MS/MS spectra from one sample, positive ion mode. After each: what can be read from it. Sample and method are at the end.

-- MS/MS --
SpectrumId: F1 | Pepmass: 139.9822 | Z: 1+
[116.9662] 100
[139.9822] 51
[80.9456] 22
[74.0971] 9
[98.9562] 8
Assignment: Reads as inorganic or metal-containing ion. (p = 0.65). It comes off at 132 s.

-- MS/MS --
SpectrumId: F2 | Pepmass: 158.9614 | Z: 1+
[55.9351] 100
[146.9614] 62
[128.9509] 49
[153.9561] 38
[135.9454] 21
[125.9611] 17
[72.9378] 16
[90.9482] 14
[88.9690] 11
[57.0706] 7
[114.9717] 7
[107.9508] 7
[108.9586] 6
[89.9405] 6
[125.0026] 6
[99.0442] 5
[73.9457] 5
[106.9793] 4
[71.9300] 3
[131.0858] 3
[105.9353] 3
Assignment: Reads as inorganic or metal-containing ion. (p = 0.80). It comes off at 132 s.

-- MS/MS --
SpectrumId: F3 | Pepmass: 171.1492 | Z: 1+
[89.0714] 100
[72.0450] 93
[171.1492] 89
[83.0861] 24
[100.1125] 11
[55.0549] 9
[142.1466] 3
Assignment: C9H19N2O+; most likely C9H18N2O as [M+H]+. No structure assigned. (p = 0.90). It comes off at 134 s.
Candidates for C9H18N2O [M+H]+, with the chance of each: 0.28 3-Cyclohexyl-1,1-dimethylurea, CN(C)C(=O)NC1CCCCC1 | 0.72 other
Peak assignments: 55.0549: C4H7+ loss of C5H12N2O | 72.0450: C3H6NO+ loss of C6H13N | 83.0861: C6H11+ loss of C3H8N2O | 89.0714: C3H9N2O+ loss of C6H10 | 100.1125: C6H14N+ loss of C3H5NO | 171.1492: precursor

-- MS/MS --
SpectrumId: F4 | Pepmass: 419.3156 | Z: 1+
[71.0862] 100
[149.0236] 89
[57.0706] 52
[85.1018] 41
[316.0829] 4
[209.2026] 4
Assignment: C26H43O4+; most likely C26H42O4 as [M+H]+. No structure assigned. Likely class: Benzene and substituted derivatives. (p = 0.98). It comes off at 134 s.
Candidates for C26H42O4 [M+H]+, with the chance of each: 0.30 Diisononyl phthalate, CC(C)CCCCCCOC(=O)c1ccccc1C(=O)OCCCCCCC(C)C | 0.05 Bis(3,5,5-trimethylhexyl) phthalate, CC(CCOC(=O)c1ccccc1C(=O)OCCC(C)CC(C)(C)C)CC(C)(C)C | 0.03 bis(2,4-dimethylheptyl) benzene-1,2-dicarboxylate, CCCC(C)CC(C)COC(=O)c1ccccc1C(=O)OCC(C)CC(C)CCC | 0.62 other
Peak assignments: 57.0706: C4H9+ | 71.0862: C5H11+ | 85.1018: C6H13+ | 149.0236: C8H5O3+

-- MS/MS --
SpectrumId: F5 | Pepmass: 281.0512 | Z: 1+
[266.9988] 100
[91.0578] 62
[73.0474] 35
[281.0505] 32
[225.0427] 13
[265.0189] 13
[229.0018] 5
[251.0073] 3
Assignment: Reads as siloxane background ion. (p = 0.95). It comes off at 135 s.

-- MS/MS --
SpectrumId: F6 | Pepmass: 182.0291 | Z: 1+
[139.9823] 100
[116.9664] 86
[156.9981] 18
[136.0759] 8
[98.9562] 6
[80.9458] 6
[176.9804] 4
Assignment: Reads as inorganic or metal-containing ion. (p = 0.80). It comes off at 135 s.

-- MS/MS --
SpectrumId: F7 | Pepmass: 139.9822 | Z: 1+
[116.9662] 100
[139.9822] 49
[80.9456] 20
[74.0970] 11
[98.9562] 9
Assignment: Reads as inorganic or metal-containing ion. (p = 0.65). It comes off at 137 s.

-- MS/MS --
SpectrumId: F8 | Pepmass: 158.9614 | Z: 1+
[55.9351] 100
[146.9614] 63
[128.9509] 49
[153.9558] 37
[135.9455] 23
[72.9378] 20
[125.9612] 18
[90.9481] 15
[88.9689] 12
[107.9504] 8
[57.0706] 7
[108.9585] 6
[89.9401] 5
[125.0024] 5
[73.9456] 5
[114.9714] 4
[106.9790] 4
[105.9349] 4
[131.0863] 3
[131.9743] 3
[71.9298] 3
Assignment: Reads as inorganic or metal-containing ion. (p = 0.80). It comes off at 137 s.

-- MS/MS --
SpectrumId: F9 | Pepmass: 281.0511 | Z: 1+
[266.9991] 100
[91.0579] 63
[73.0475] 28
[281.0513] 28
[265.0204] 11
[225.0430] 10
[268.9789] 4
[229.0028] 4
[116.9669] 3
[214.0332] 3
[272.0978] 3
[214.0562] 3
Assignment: Reads as siloxane background ion. (p = 0.95). It comes off at 140 s.

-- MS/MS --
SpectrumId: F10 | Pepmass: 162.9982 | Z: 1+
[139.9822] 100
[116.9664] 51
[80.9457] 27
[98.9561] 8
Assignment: Reads as inorganic or metal-containing ion. (p = 0.80). It comes off at 141 s.

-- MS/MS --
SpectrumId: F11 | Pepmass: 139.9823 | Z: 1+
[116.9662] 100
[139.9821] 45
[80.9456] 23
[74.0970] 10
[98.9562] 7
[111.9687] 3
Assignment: Reads as inorganic or metal-containing ion. (p = 0.80). It comes off at 142 s.

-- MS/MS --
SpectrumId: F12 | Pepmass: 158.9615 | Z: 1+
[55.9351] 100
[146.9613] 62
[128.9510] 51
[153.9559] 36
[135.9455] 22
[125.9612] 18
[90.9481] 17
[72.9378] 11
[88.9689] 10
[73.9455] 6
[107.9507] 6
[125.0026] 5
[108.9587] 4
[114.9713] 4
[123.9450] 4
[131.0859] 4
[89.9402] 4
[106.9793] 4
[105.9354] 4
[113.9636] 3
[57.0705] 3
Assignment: Reads as inorganic or metal-containing ion. (p = 0.80). It comes off at 142 s.

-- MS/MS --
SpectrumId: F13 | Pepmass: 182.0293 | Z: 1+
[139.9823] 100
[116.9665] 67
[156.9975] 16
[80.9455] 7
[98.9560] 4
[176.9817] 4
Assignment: Reads as inorganic or metal-containing ion. (p = 0.80). It comes off at 142 s.

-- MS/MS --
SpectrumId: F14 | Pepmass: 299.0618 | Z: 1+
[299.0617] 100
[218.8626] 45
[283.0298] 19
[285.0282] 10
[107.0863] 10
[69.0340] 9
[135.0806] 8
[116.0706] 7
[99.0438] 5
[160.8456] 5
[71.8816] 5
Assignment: Low-mass fragments fit 69.0340 C4H5O+. It comes off at 145 s.

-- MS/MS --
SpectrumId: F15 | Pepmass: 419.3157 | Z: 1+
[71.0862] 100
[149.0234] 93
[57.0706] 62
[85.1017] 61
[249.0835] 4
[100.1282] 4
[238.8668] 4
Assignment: C26H43O4+; most likely C26H42O4 as [M+H]+. No structure assigned. Likely class: Benzene and substituted derivatives. (p = 0.98). It comes off at 145 s.
Candidates for C26H42O4 [M+H]+, with the chance of each: 0.30 Diisononyl phthalate, CC(C)CCCCCCOC(=O)c1ccccc1C(=O)OCCCCCCC(C)C | 0.05 Bis(3,5,5-trimethylhexyl) phthalate, CC(CCOC(=O)c1ccccc1C(=O)OCCC(C)CC(C)(C)C)CC(C)(C)C | 0.03 bis(2,4-dimethylheptyl) benzene-1,2-dicarboxylate, CCCC(C)CC(C)COC(=O)c1ccccc1C(=O)OCC(C)CC(C)CCC | 0.62 other
Peak assignments: 57.0706: C4H9+ | 71.0862: C5H11+ | 85.1017: C6H13+ | 149.0234: C8H5O3+

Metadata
The study covers: Botrytis cinerea, Bacillus subtilis
Instrument: Q Exactive HF
Method: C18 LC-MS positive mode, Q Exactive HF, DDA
Dataset: Botrytis-Bacillus - Interaction
Keywords: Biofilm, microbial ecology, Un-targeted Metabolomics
